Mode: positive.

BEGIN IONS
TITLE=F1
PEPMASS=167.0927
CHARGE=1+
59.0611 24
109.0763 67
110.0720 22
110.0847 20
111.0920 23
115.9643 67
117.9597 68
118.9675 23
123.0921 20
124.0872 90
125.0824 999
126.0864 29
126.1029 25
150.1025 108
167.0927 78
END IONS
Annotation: Low-mass fragments fit 125.0824 C5H9N4+, 124.0872 C6H10N3+, 109.0763 C6H9N2+. It comes off at 600 s.

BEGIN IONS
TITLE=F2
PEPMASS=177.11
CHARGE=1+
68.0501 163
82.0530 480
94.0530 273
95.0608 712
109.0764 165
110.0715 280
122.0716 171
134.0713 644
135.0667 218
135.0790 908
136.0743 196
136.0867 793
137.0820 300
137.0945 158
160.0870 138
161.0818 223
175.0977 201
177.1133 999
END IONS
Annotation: Low-mass fragments fit 110.0715 C5H8N3+, 109.0764 C6H9N2+, 95.0608 C5H7N2+, 68.0501 C4H6N+. Commonly read as 110.0715 (histidine immonium), though other structures fit. It comes off at 612 s.

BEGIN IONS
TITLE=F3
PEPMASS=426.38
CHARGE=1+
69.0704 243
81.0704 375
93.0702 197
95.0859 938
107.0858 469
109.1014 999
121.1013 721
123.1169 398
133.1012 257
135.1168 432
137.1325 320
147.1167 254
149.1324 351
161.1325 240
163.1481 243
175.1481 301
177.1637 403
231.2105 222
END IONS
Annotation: Low-mass fragments fit 163.1481 C12H19+, 161.1325 C12H17+, 149.1324 C11H17+, 147.1167 C11H15+, 137.1325 C10H17+, 109.1014 C8H13+, 107.0858 C8H11+, 95.0859 C7H11+, 93.0702 C7H9+, 81.0704 C6H9+, 69.0704 C5H9+. It comes off at 601 s.

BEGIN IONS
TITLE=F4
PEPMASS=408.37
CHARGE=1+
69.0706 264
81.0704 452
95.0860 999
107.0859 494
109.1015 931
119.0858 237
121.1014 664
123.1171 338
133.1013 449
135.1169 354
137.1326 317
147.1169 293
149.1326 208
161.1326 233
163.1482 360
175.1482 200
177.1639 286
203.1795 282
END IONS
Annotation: Best ion formula, uncertain: C30H47+. The selected precursor is its M+1 isotope peak. (p = 0.78). It comes off at 589 s.

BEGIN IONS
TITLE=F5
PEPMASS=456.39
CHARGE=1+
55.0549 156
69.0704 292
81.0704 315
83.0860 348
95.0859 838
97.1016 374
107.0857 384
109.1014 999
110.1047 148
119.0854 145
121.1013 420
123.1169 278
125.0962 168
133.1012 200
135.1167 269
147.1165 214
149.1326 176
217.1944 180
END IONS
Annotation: Low-mass fragments fit 149.1326 C11H17+, 147.1165 C11H15+, 125.0962 C8H13O+, 119.0854 C9H11+, 109.1014 C8H13+, 107.0857 C8H11+, 97.1016 C7H13+, 95.0859 C7H11+, 83.0860 C6H11+, 81.0704 C6H9+, 69.0704 C5H9+. It comes off at 602 s.

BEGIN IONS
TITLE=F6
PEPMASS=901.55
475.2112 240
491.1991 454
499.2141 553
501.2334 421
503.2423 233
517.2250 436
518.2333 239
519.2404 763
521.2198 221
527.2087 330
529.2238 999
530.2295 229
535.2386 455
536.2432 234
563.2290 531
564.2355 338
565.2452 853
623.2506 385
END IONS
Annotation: No annotation. It comes off at 589 s.

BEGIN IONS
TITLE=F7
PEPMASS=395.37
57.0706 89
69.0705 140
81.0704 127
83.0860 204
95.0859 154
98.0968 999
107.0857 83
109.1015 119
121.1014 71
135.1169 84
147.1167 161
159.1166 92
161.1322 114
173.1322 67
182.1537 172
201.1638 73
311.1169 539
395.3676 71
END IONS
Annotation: Low-mass fragments fit 173.1322 C13H17+, 161.1322 C12H17+, 159.1166 C12H15+, 147.1167 C11H15+, 109.1015 C8H13+, 107.0857 C8H11+, 98.0968 C6H12N+, 95.0859 C7H11+, 83.0860 C6H11+, 81.0704 C6H9+, 69.0705 C5H9+. It comes off at 600 s.

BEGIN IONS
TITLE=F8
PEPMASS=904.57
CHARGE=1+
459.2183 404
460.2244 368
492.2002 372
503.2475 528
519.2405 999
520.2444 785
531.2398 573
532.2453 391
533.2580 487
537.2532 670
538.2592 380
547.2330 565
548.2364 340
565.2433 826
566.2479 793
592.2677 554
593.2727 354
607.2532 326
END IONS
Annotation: Best ion formula, uncertain: C55H75N4O7+. The selected precursor is its M+1 isotope peak. (p = 0.70). It comes off at 591 s.

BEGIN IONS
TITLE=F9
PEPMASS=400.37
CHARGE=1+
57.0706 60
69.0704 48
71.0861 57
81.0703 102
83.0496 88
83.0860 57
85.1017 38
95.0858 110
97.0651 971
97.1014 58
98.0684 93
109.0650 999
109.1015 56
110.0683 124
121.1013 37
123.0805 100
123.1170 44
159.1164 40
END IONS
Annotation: Low-mass fragments fit 123.0805 C8H11O+, 109.1015 C8H13+, 109.0650 C7H9O+, 97.1014 C7H13+, 97.0651 C6H9O+, 95.0858 C7H11+, 83.0860 C6H11+, 83.0496 C5H7O+, 81.0703 C6H9+, 71.0861 C5H11+. It comes off at 580 s.

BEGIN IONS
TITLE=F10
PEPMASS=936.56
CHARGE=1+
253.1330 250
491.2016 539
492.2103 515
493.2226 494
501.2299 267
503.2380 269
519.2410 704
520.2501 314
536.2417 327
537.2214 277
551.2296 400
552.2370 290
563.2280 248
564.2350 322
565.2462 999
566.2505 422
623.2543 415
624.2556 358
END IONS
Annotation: Best ion formula, uncertain: C55H75N4O9+. The selected precursor is its M+1 isotope peak. (p = 0.53). It comes off at 587 s.

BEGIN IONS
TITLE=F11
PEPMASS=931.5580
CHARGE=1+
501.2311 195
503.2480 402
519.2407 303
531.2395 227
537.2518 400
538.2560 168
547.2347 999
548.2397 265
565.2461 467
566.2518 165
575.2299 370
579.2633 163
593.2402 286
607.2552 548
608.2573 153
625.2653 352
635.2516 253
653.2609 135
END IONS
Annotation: No confident match or formula. It comes off at 588 s.

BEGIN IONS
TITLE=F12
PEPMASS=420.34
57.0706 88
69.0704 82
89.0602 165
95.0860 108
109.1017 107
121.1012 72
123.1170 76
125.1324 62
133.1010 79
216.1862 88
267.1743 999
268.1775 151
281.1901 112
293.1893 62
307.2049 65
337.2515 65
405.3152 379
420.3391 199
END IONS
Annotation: Low-mass fragments fit 125.1324 C9H17+, 109.1017 C8H13+, 95.0860 C7H11+, 89.0602 C4H9O2+, 69.0704 C5H9+. Commonly read as 89.0602 (polyethylene glycol unit), though other structures fit. It comes off at 578 s.

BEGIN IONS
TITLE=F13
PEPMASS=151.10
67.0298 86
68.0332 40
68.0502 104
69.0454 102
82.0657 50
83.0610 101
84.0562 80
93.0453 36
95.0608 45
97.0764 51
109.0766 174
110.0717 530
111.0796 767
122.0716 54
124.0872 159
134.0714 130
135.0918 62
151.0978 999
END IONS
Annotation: Low-mass fragments fit 124.0872 C6H10N3+, 122.0716 C6H8N3+, 110.0717 C5H8N3+, 109.0766 C6H9N2+, 97.0764 C5H9N2+, 95.0608 C5H7N2+, 84.0562 C3H6N3+, 83.0610 C4H7N2+, 82.0657 C5H8N+. Commonly read as 110.0717 (histidine immonium), though other structures fit. It comes off at 588 s.

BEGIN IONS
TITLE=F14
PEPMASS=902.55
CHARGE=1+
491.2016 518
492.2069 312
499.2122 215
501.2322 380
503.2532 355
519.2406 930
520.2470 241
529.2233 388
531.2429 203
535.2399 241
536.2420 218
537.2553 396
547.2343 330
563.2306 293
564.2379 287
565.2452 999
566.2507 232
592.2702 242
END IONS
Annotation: Best ion formula, uncertain: C55H73N4O7+. The selected precursor is its M+1 isotope peak. (p = 0.68). It comes off at 590 s.

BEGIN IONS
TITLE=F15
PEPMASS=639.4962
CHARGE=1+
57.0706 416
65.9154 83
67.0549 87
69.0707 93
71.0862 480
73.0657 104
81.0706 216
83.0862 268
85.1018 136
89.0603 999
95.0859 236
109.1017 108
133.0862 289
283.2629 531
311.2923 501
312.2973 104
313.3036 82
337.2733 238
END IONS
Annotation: Low-mass fragments fit 109.1017 C8H13+, 95.0859 C7H11+, 89.0603 C4H9O2+, 85.1018 C6H13+, 83.0862 C6H11+, 67.0549 C5H7+. Commonly read as 89.0603 (polyethylene glycol unit), though other structures fit. It comes off at 598 s.

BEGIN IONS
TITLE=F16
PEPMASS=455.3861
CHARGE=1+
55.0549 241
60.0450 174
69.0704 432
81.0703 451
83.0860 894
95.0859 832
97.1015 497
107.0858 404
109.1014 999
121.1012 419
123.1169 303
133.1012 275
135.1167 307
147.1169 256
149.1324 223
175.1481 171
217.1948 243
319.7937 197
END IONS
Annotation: Low-mass fragments fit 149.1324 C11H17+, 147.1169 C11H15+, 109.1014 C8H13+, 107.0858 C8H11+, 97.1015 C7H13+, 95.0859 C7H11+, 83.0860 C6H11+, 81.0703 C6H9+, 69.0704 C5H9+, 60.0450 C2H6NO+. It comes off at 601 s.

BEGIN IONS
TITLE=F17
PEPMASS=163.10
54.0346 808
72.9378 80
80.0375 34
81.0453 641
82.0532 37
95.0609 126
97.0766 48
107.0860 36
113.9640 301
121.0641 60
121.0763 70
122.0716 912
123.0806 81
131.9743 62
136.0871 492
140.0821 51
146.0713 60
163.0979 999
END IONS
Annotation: Low-mass fragments fit 123.0806 C8H11O+, 122.0716 C6H8N3+, 121.0763 C7H9N2+, 95.0609 C5H7N2+, 81.0453 C4H5N2+. It comes off at 590 s.

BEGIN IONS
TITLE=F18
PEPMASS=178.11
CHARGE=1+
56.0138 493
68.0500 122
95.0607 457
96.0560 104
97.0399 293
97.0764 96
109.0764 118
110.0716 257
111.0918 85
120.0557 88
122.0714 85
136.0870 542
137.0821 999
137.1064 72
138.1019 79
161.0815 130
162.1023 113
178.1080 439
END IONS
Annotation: Low-mass fragments fit 161.0815 C7H13O4+, 137.0821 C6H9N4+, 136.0870 C7H10N3+, 122.0714 C6H8N3+, 120.0557 C6H6N3+, 111.0918 C6H11N2+, 110.0716 C5H8N3+, 109.0764 C6H9N2+, 97.0764 C5H9N2+, 96.0560 C4H6N3+, 95.0607 C5H7N2+. Commonly read as 110.0716 (histidine immonium), though other structures fit. It comes off at 576 s.

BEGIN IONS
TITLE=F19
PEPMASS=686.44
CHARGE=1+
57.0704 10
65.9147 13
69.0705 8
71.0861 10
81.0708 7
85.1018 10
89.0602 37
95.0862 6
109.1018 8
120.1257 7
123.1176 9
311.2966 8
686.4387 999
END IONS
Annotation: Low-mass fragments fit 109.1018 C8H13+, 95.0862 C7H11+, 89.0602 C4H9O2+, 85.1018 C6H13+, 71.0861 C5H11+, 69.0705 C5H9+, 57.0704 C4H9+. Commonly read as 89.0602 (polyethylene glycol unit), though other structures fit. It comes off at 598 s.

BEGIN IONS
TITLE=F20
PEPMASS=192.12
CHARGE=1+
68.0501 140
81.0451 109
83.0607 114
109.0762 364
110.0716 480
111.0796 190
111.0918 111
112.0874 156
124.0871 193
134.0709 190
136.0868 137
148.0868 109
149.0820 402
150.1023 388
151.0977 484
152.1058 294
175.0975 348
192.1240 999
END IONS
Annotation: Unassigned. It comes off at 609 s.

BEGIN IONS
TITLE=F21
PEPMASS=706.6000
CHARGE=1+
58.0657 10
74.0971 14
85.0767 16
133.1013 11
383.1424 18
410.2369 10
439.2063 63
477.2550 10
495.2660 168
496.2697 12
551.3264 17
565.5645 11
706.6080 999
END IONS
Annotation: Low-mass fragments fit 85.0767 C4H9N2+, 74.0971 C4H12N+, 58.0657 C3H8N+. It comes off at 608 s.

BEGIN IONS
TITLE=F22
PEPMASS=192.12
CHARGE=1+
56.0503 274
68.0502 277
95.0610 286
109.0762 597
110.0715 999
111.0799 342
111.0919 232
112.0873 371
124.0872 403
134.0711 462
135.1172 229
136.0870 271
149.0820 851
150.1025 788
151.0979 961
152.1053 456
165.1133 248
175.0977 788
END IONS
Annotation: No annotation. It comes off at 577 s.

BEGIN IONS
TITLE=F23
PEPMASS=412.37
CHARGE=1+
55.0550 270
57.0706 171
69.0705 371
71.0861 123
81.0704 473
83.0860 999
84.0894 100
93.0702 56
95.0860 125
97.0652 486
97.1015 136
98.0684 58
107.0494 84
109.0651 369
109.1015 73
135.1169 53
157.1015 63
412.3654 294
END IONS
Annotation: Low-mass fragments fit 157.1015 C12H13+, 109.1015 C8H13+, 109.0651 C7H9O+, 107.0494 C7H7O+, 97.1015 C7H13+, 97.0652 C6H9O+, 95.0860 C7H11+, 93.0702 C7H9+, 83.0860 C6H11+, 81.0704 C6H9+, 71.0861 C5H11+, 69.0705 C5H9+. It comes off at 585 s.

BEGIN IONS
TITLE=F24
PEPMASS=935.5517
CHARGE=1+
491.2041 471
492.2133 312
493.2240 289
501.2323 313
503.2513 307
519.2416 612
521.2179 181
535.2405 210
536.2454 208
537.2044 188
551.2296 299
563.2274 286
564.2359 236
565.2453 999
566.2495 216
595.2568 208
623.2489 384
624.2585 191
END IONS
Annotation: Unassigned. It comes off at 590 s.

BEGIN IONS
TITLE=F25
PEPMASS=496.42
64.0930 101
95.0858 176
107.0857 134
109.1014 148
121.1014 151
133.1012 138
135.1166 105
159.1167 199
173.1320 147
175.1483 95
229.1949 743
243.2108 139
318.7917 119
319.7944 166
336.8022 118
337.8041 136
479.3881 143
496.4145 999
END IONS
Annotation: Low-mass fragments fit 159.1167 C12H15+, 109.1014 C8H13+, 107.0857 C8H11+, 95.0858 C7H11+. It comes off at 601 s.

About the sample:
Source: Euphorbiaceae
Instrument: Q-Exactive Plus
Study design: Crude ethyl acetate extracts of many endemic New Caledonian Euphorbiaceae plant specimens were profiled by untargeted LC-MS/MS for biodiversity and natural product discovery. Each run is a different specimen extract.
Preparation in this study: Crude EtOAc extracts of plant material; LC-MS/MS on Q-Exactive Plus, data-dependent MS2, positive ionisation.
Extract: ethyl acetate
Setting: New Caledonia
Method: Q-Exactive Plus, ddMS2, positive mode
Material: plant crude extract
Title: New Caledonian Euphorbiaceae part2
Accession: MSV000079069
